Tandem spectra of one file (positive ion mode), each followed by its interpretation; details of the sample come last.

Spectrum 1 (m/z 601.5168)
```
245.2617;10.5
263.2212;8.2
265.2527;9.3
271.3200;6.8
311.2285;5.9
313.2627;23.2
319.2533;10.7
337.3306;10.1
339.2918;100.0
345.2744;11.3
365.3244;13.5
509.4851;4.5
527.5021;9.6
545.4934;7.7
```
Tentative composition C39H69O4+. RT 1679 s.

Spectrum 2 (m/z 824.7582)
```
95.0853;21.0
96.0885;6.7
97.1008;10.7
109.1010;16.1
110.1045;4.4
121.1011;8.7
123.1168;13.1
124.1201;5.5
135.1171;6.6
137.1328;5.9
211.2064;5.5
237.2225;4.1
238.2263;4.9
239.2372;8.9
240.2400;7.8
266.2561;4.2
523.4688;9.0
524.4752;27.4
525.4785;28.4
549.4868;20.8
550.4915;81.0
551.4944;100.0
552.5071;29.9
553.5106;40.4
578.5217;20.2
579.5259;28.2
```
Tentative composition C51H100NO6+. What was isolated is the M+2 isotope of that ion. RT 1665 s.

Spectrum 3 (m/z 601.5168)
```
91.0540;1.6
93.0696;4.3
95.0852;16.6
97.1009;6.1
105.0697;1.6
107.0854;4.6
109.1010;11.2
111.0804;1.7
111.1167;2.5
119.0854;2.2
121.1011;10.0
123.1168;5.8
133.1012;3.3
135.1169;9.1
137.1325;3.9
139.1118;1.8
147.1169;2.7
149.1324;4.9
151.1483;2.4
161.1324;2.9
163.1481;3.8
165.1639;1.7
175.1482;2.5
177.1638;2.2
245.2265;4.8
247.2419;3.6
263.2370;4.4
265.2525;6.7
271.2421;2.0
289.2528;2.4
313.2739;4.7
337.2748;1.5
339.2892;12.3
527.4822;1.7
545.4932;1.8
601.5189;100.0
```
Tentative composition C39H69O4+. Confidence 0.85. RT 1679 s.
Assigned peaks: 91.0540: C7H7+; 93.0696: C7H9+; 95.0852: C7H11+; 97.1009: C7H13+; 105.0697: C8H9+; 107.0854: C8H11+; 109.1010: C8H13+; 111.0804: C7H11O+; 111.1167: C8H15+; 119.0854: C9H11+; 121.1011: C9H13+; 123.1168: C9H15+; 133.1012: C10H13+; 135.1169: C10H15+; 137.1325: C10H17+; 139.1118: C9H15O+; 147.1169: C11H15+; 149.1324: C11H17+; 151.1483: C11H19+; 161.1324: C12H17+; 163.1481: C12H19+; 165.1639: C12H21+; 175.1482: C13H19+; 177.1638: C13H21+; 245.2265: C18H29+; 247.2419: C18H31+; 263.2370: C18H31O+; 265.2525: C18H33O+; 271.2421: C20H31+; 289.2528: C20H33O+; 313.2739: C19H37O3+; 337.2748: C21H37O3+; 339.2892: C21H39O3+; 527.4822: C36H63O2+ loss of C3H6O2; 545.4932: C36H65O3+ loss of C3H4O; 601.5189: C39H69O4+ (precursor)

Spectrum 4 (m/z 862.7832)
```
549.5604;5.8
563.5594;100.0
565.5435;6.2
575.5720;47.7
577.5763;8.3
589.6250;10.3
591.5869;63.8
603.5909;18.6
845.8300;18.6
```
Tentative composition C54H104NO6+. A better scan would help confirm this. RT 1673 s.

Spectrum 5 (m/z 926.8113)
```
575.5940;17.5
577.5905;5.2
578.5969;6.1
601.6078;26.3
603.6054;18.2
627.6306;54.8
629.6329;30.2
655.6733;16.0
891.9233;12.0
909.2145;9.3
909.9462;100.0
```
Ion formula C59H108NO6+; adduct and structure open. A better scan would help confirm this. RT 1671 s.

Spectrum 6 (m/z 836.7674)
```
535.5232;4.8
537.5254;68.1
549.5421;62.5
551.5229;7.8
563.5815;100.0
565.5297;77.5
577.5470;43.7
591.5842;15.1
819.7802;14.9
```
Tentative composition C52H102NO6+. RT 1675 s.

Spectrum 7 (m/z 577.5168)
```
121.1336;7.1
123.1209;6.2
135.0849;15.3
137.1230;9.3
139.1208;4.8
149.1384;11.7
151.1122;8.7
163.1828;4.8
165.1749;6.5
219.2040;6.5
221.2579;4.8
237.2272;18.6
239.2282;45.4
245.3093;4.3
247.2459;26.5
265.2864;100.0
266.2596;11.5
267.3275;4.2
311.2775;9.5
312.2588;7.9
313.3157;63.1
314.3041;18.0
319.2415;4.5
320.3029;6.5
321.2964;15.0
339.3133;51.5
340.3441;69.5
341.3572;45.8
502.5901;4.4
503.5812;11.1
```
Ion formula C37H69O4+; adduct and structure open. A better scan would help confirm this. RT 1675 s.

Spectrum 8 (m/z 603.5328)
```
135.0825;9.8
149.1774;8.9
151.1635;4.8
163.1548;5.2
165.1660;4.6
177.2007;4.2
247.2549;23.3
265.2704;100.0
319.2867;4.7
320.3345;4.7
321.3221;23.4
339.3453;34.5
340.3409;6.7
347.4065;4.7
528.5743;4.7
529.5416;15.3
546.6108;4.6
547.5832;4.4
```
Tentative composition C39H71O4+. RT 1667 s.

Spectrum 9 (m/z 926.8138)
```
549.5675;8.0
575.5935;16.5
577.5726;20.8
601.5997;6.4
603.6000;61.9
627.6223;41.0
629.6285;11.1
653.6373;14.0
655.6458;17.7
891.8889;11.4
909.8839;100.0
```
Tentative composition C59H108NO6+. A better scan would help confirm this. RT 1680 s.

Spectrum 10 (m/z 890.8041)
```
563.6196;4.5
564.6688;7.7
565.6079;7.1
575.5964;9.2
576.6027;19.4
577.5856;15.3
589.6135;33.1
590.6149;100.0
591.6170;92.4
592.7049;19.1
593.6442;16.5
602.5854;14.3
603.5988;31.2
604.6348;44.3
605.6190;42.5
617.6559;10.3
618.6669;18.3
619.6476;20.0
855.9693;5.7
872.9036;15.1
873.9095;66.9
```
Tentative composition C56H106NO6+. What was isolated is the M+2 isotope of that ion. RT 1679 s.

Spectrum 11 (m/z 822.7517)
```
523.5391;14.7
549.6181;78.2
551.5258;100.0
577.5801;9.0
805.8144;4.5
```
Tentative composition C51H100NO6+. A better scan would help confirm this. Confidence 0.76. RT 1673 s.

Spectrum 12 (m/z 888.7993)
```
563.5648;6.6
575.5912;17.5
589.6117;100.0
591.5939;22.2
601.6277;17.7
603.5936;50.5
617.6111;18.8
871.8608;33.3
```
Tentative composition C56H106NO6+. A better scan would help confirm this. RT 1677 s.

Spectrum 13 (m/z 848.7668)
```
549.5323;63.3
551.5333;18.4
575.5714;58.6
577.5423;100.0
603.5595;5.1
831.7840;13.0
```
Ion formula C53H102NO6+; adduct and structure open. A better scan would help confirm this. RT 1671 s.

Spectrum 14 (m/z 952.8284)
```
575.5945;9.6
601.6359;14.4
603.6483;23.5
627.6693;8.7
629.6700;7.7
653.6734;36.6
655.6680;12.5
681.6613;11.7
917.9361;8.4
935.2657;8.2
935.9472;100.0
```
Tentative composition C61H110NO6+. Some main peaks are unassigned, so the spectrum may be mixed. RT 1677 s.

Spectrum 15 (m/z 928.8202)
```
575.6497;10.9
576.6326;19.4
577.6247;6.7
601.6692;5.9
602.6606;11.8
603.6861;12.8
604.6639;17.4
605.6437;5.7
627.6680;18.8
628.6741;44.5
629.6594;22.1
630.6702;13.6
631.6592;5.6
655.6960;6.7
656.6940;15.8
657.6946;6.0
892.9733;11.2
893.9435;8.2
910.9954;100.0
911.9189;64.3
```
Tentative composition C59H108NO6+. What was isolated is the M+2 isotope of that ion. RT 1675 s.

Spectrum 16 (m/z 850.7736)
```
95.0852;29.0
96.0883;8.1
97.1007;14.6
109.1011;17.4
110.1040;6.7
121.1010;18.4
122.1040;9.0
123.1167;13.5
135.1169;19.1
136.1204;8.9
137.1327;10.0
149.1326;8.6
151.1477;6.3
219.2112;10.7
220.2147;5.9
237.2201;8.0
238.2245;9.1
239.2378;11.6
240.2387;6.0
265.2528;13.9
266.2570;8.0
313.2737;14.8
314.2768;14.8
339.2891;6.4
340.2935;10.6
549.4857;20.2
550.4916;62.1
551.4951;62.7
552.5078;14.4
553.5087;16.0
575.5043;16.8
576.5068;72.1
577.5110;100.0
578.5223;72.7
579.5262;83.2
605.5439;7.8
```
Tentative composition C53H102NO6+. What was isolated is the M+2 isotope of that ion. RT 1671 s.

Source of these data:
Sample origin: Homo sapiens
Mass spectrometer: LTQ Orbitrap Velos
Study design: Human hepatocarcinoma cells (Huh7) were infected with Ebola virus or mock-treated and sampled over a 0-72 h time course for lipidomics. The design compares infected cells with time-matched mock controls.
Sample: treatment: mock infection (no virus); time: 72 h; method: lipidomics LC-MS/MS positive mode, LTQ Orbitrap Velos; extract: chloroform/methanol lipid phase (MPLEx); material: hepatocarcinoma cell line cells
Dataset: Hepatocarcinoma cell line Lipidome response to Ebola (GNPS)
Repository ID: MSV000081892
